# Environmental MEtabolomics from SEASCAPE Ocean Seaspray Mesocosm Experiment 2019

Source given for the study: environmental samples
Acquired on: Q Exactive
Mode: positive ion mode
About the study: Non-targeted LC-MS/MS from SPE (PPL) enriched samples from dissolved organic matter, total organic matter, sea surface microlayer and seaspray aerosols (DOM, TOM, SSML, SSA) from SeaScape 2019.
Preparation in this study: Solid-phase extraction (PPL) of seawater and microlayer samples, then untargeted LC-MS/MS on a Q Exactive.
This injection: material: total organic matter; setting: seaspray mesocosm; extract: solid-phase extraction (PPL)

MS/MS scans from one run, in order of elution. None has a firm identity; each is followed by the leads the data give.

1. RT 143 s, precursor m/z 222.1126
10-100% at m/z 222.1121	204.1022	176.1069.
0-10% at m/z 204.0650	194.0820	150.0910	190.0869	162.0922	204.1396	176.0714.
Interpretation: Likely formula C12H15NO3 ([M+H]+, ion C12H16NO3+). (p = 0.90).
Peak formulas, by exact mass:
150.0910 C9H12NO+
162.0922 C10H12NO+
176.0714 C10H10NO2+
176.1069 C11H14NO+
190.0869 C11H12NO2+
194.0820 C10H12NO3+
204.1022 C12H14NO2+
222.1121 C12H16NO3+ precursor

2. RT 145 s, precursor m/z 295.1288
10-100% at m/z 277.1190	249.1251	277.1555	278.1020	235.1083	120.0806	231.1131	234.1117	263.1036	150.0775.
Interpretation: Losses from the precursor: NH3 to 278.1020, H2O to 277.1190, C2H4O2 to 235.1083, CH2O2 + H2O to 231.1131. By mass alone: 150.0775 C6H8N5+, 120.0806 C8H10N+. Possible markers: 120.0806 (phenylalanine immonium). Formula: undetermined. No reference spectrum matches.

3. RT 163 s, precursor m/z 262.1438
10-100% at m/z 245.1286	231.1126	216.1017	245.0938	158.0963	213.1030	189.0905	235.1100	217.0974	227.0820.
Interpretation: Reads as calcium adduct ion (CaC9H24N3O3+). (p = 0.62)

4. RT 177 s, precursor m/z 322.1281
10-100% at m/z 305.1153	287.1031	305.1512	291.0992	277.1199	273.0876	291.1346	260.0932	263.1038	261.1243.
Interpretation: Formula: undetermined. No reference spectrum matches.

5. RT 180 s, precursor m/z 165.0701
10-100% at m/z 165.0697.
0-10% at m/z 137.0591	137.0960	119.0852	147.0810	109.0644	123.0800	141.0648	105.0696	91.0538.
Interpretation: Formula: undetermined. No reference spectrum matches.

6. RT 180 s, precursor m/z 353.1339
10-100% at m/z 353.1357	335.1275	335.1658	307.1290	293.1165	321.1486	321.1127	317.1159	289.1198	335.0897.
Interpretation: Ion formula probably C16H21N2O7+. This spectrum alone may not be enough to confirm it.

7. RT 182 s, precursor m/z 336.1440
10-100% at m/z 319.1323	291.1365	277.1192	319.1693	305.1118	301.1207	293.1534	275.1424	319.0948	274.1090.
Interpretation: Formula: undetermined. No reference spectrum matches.

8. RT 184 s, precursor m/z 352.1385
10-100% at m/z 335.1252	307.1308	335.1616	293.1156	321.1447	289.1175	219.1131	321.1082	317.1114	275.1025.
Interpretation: Ion formula probably C17H22NO7+. This spectrum alone may not be enough to confirm it. Some main peaks are unassigned, so the spectrum may be mixed.

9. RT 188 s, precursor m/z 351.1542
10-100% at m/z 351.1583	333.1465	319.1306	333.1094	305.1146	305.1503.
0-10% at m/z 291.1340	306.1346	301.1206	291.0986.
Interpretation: Losses from the precursor: C2H4O2 to 291.1340. Formula: undetermined. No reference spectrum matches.

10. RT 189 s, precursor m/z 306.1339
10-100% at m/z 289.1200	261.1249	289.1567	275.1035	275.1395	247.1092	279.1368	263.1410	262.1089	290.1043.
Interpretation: Formula: undetermined. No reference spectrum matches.

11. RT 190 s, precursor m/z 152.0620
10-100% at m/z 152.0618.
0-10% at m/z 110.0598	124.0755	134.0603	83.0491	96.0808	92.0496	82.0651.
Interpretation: Formula: undetermined. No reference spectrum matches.

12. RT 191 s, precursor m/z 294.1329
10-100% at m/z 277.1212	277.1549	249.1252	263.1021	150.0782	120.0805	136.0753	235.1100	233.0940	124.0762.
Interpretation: Ion formula probably C15H20NO5+. Some main peaks are unassigned, so the spectrum may be mixed.

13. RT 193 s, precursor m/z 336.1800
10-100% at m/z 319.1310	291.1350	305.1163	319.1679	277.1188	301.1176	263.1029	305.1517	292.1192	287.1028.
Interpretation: Formula: undetermined. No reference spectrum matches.

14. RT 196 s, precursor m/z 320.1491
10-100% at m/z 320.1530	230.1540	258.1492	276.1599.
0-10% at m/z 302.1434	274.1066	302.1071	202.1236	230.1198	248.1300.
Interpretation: Losses from the precursor: CO2 to 276.1599. Ranked ion formulas (unconfirmed): C17H22NO5+ (47% of fragment height). If right, neutral C17H21NO5, [M+H]+. If C17H22NO5+: main product ions: 276.1599 C16H22NO3+, 274.1066 C15H16NO4+, 258.1492 C16H20NO2+, 230.1540 C15H20NO+. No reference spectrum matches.

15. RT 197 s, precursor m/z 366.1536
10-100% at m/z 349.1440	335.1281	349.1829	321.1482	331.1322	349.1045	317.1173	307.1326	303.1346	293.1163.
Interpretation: Formula: undetermined. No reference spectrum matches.

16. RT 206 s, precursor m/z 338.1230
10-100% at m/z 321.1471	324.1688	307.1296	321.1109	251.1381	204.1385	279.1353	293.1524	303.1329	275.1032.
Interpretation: Formula: undetermined. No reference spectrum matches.

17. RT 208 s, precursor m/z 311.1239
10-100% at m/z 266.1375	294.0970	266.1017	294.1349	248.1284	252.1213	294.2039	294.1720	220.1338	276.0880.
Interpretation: Ion formula probably C14H19N2O6+.

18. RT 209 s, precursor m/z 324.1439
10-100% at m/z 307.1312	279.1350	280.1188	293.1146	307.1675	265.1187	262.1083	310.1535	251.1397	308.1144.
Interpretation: Ion formula probably C16H22NO6+. This spectrum alone may not be enough to confirm it. Some main peaks are unassigned, so the spectrum may be mixed.

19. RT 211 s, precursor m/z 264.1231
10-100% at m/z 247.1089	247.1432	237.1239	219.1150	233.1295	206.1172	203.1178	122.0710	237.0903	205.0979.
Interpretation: Ion formula probably C14H18NO4+. Some main peaks are unassigned, so the spectrum may be mixed.

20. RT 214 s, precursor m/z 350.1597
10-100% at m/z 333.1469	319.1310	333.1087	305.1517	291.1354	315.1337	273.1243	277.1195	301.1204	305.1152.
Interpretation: Formula: undetermined. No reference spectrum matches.

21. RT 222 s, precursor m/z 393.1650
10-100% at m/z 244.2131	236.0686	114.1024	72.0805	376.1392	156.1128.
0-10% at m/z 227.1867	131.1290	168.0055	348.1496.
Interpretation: Losses from the precursor: NH3 to 376.1392. By mass alone: 156.1128 C7H14N3O+, 131.1290 C5H15N4+, 114.1024 C5H12N3+, 72.0805 C4H10N+. Formula: undetermined. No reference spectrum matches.

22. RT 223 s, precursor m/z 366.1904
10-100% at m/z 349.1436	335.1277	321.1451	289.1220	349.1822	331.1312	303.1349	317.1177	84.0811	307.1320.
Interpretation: By mass alone: 84.0811 C5H10N+. Possible markers: 84.0811 (lysine or pipecolate immonium). Formula: undetermined. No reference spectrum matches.

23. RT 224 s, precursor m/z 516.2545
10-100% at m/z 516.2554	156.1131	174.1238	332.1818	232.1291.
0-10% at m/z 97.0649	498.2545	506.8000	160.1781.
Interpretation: By mass alone: 174.1238 C7H16N3O2+, 156.1131 C7H14N3O+, 97.0649 C6H9O+. Ranked ion formulas (unconfirmed): C23H38N3O10+ (83% of fragment height). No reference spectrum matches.

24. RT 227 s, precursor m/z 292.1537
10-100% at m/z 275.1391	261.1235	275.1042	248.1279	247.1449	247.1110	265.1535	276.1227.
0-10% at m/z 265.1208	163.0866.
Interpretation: Reads as calcium adduct ion (CaC11H25N4ONa+). (p = 0.68)

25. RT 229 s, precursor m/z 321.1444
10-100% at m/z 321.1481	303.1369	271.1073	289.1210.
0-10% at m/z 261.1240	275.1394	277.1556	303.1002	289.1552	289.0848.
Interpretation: Losses from the precursor: CO2 to 277.1556, CH2O2 to 275.1394, C2H4O2 to 261.1240. Formula: undetermined. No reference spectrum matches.

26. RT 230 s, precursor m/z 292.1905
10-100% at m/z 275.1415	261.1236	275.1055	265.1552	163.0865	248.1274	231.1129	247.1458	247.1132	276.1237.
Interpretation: Reads as calcium adduct ion (CaC11H30N3O3+). (p = 0.50)

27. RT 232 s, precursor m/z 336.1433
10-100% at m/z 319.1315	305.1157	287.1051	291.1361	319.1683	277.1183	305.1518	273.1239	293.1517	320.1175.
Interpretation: Likely metal adduct ion. (p = 0.50)

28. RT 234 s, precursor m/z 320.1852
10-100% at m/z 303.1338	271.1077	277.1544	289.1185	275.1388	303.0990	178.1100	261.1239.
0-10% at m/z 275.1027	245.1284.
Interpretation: Likely metal adduct ion. (p = 0.55)

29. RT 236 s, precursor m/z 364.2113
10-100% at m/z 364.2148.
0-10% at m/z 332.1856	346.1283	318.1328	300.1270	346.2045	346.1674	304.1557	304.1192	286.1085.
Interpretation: Losses from the precursor: CH4O to 332.1856. Formula: undetermined. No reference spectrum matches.

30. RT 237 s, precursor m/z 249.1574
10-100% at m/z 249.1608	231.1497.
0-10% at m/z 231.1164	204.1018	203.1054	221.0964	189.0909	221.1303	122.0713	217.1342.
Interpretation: Formula: undetermined. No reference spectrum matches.

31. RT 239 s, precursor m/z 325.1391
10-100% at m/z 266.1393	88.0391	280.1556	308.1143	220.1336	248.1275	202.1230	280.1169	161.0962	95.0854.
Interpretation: Likely metal adduct ion. (p = 0.56)

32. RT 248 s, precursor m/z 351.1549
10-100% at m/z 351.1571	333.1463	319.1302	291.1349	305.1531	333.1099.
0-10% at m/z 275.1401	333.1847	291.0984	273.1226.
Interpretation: Formula: undetermined. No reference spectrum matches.

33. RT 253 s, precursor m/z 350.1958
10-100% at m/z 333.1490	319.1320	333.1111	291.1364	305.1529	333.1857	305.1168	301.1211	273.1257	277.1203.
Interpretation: Formula: undetermined. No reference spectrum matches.

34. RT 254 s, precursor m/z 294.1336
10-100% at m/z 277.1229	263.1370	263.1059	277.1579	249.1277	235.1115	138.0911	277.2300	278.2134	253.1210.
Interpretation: Ion formula probably C15H20NO5+. Some main peaks are unassigned, so the spectrum may be mixed.
